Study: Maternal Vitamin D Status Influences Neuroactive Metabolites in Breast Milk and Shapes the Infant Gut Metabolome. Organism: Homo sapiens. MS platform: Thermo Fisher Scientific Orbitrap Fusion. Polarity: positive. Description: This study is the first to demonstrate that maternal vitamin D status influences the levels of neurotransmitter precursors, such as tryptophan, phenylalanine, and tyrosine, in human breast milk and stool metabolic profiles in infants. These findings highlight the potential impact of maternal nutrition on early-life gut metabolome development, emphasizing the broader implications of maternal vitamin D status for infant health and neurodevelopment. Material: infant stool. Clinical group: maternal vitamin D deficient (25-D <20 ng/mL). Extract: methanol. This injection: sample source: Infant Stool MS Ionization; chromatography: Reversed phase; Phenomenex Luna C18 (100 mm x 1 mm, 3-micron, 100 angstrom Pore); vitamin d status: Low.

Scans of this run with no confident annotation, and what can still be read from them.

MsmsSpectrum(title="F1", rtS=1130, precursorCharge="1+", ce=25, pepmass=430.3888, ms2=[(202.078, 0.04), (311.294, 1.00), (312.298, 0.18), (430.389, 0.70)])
Best ion formula, uncertain: C25H52NO4+. Estimated probability 0.81.
Annotated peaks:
m/z 430.389 C25H52NO4+ (precursor)
m/z 311.294 C20H39O2+

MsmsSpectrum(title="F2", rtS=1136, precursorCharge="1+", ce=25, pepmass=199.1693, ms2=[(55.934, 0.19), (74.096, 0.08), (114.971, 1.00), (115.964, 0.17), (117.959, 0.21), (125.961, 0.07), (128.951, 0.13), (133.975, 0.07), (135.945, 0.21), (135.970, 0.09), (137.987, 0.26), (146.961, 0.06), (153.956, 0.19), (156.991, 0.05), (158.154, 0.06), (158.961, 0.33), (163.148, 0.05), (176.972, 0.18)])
Composition C12H23O2+; not identified further. This ion alone may not settle the call. Much of the strong signal is not assigned to this ion.

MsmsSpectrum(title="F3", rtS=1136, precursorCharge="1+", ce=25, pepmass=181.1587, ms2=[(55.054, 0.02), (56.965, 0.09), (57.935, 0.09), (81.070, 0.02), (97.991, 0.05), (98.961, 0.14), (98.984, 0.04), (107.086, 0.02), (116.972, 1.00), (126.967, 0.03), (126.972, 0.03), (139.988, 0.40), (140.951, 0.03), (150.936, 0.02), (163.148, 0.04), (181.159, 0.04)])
Composition C12H21O+; not identified further. Much of the strong signal is not assigned to this ion.

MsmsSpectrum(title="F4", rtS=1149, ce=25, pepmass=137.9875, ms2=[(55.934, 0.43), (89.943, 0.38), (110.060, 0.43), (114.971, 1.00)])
Likely inorganic or metal-containing ion. Estimated probability 0.65.

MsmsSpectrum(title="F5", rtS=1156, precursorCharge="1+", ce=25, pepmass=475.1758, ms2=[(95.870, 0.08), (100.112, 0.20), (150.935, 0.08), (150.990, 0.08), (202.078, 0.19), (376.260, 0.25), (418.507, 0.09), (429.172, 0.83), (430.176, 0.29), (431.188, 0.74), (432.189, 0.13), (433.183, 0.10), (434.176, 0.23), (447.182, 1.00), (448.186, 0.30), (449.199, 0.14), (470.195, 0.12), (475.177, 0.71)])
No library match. Tentative formulas, best first: C16H31N2O14+ (49% of fragment height). Neutral losses: CO to 447.182, CH2O2 to 429.172. Small ions: 100.112 C6H14N+.

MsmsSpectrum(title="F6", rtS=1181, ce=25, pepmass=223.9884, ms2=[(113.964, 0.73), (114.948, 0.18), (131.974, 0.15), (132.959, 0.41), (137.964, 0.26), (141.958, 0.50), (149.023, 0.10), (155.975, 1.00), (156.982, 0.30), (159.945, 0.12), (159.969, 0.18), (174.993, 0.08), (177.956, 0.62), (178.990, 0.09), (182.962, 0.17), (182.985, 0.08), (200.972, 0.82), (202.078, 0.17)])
Likely inorganic or metal-containing ion. Estimated probability 0.80.

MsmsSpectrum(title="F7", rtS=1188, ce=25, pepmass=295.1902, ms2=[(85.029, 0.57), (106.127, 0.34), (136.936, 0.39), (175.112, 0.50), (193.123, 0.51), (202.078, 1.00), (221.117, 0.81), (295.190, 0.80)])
C17H27O4+; most likely C17H26O4 as [M+H]+. No structure assigned. Estimated probability 0.70.
Annotated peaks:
m/z 295.190 C17H27O4+ (precursor)
m/z 221.117 C13H17O3+
m/z 193.123 C12H17O2+
m/z 175.112 C12H15O+
m/z 85.029 C4H5O2+
Ranked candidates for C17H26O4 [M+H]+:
6-Gingerol, CCCCCC(O)CC(=O)CCc1ccc(O)c(OC)c1 (18%)
CCOC(=O)C(=CCC1CC=C(C)C1(C)C)C(=O)OCC (4%)
not listed (78%)

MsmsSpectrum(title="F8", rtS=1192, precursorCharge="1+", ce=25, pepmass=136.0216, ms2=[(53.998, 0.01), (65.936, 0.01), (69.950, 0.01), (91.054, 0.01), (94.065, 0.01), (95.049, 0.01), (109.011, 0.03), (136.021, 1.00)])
Composition C7H6NS+; not identified further.

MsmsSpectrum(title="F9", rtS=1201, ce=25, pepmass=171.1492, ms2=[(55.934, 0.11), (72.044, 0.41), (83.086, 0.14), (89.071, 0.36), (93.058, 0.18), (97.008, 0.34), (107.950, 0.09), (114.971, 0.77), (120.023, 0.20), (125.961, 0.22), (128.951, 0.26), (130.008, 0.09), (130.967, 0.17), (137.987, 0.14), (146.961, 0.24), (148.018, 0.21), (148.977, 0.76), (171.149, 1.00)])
Best ion formula, uncertain: C9H19N2O+. The call may need more than this one scan. Much of the strong signal is not assigned to this ion.

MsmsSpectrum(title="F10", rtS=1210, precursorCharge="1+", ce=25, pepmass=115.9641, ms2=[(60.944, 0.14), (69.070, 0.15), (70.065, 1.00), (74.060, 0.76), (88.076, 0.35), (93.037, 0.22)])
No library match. Formula: undetermined.

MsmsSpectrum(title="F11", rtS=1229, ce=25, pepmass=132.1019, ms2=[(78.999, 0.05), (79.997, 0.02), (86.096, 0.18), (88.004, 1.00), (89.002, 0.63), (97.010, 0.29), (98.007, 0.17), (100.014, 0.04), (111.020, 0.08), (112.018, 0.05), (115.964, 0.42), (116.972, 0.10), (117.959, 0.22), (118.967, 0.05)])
C6H14NO2+; most likely C6H13NO2 as [M+H]+. No structure assigned. Much of the strong signal is not assigned to this ion.

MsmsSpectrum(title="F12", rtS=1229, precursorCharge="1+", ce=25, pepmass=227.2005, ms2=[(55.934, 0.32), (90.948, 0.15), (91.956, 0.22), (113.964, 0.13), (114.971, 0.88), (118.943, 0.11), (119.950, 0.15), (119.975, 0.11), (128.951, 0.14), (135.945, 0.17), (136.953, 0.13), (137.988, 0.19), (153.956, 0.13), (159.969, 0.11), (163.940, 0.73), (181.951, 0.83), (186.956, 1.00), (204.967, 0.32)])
Best ion formula, uncertain: C14H27O2+. This ion alone may not settle the call. Much of the strong signal is not assigned to this ion.

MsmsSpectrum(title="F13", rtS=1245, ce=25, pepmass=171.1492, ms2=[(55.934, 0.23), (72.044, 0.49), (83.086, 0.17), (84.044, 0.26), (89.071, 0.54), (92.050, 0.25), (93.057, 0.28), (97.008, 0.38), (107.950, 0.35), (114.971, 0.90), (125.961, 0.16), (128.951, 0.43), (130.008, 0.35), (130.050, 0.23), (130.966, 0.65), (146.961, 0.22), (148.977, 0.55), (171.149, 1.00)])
Best ion formula, uncertain: C9H19N2O+. The call may need more than this one scan. Much of the strong signal is not assigned to this ion.

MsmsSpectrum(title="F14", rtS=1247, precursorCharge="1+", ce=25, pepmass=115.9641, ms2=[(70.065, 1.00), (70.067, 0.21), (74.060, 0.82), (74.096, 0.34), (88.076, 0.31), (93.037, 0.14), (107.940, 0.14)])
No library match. Formula: undetermined.

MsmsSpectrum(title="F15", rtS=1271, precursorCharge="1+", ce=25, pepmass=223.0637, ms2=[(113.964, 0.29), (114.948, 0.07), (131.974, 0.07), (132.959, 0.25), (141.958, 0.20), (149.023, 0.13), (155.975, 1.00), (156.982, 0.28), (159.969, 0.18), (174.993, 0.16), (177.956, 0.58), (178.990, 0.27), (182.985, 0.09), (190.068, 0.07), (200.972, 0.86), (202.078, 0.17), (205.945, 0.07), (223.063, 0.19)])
Likely inorganic or metal-containing ion. Estimated probability 0.80.

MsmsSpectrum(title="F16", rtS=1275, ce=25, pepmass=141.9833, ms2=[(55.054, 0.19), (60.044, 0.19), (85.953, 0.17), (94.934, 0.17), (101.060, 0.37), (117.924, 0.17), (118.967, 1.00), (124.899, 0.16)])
Likely inorganic or metal-containing ion. Estimated probability 0.65.

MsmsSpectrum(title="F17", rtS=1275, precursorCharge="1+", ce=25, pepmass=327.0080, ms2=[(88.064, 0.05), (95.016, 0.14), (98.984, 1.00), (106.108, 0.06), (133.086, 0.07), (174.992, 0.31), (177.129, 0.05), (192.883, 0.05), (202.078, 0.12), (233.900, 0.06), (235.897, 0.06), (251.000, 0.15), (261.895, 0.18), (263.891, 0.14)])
C9H19Cl3O4P+; most likely C9H18Cl3O4P as [M+H]+. No structure assigned. Estimated probability 0.84.

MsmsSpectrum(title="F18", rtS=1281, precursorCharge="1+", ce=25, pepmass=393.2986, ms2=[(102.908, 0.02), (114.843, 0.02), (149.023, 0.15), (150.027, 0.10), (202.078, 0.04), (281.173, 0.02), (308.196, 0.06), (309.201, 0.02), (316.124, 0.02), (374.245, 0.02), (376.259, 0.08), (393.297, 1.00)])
Composition C22H42NaO4+; not identified further.

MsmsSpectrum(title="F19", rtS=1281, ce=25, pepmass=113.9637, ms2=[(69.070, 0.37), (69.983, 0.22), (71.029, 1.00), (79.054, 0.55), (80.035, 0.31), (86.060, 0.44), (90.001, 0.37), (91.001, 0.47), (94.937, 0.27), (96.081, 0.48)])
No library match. Formula: undetermined.

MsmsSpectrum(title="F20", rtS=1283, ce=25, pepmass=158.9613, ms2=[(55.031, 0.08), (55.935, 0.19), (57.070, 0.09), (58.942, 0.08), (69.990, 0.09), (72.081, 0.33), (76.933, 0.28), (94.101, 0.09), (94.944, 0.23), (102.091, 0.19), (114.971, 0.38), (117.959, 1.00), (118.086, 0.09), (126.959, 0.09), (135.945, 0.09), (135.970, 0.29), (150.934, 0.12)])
Likely inorganic or metal-containing ion. Estimated probability 0.80.

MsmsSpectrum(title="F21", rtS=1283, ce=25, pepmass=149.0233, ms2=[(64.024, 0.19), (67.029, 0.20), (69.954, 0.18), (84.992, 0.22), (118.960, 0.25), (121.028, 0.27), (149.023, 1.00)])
Best ion formula, uncertain: C8H5O3+. A better scan would help confirm this.

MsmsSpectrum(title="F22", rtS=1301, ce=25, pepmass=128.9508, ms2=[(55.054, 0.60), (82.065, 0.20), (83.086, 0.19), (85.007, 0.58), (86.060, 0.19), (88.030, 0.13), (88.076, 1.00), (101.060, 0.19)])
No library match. Formula: undetermined. The spectrum may be mixed.

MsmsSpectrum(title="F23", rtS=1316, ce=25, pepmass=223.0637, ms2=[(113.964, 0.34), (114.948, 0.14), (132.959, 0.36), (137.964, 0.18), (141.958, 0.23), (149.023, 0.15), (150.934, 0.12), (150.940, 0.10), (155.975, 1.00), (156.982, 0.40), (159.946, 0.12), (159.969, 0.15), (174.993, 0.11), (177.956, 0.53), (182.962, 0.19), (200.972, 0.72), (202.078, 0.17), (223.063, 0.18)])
Likely inorganic or metal-containing ion. Estimated probability 0.80.

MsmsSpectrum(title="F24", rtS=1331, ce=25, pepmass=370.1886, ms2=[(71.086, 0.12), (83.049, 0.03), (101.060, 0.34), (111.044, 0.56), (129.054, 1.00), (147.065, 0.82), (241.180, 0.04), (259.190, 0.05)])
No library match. Tentative formulas, best first: C15H32NO7S+ (100% of fragment height). Under C15H32NO7S+: main product ions: 259.190 C14H27O4+, 147.065 C6H11O4+, 129.054 C6H9O3+, 111.044 C6H7O2+, 101.060 C5H9O2+, 71.086 C5H11+.

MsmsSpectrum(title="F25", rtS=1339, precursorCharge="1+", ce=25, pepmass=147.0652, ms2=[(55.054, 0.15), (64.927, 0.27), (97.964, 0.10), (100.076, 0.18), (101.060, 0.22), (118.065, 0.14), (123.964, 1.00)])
Composition C6H11O4+; not identified further. Much of the strong signal is not assigned to this ion.
